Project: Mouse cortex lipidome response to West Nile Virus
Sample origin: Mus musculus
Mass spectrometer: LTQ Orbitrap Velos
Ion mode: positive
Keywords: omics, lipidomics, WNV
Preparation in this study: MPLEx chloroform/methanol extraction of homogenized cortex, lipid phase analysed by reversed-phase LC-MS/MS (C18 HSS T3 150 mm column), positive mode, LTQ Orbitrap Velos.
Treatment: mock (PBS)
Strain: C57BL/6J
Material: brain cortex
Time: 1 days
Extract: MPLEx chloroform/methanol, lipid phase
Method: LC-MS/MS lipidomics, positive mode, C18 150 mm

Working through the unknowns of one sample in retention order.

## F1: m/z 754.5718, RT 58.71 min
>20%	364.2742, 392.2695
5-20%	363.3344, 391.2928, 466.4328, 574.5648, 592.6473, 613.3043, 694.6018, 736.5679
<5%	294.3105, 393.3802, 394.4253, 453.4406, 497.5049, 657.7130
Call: Composition C43H81NO7P+; not identified further. Likely class: Glycerophospholipids. This scan alone may not settle the call.

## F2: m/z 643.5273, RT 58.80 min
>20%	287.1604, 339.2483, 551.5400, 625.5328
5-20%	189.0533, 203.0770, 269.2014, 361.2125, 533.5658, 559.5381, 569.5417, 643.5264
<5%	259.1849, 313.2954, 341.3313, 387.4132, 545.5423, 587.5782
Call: Composition C41H71O5+; not identified further. This scan alone may not settle the call. Some main peaks are unassigned, so the spectrum may be mixed.

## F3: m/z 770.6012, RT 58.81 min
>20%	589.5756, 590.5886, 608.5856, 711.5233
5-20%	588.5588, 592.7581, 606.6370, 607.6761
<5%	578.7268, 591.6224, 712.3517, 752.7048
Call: Composition C42H86NNaO7P+; not identified further. Likely class: Glycerophospholipids. This scan alone may not settle the call.
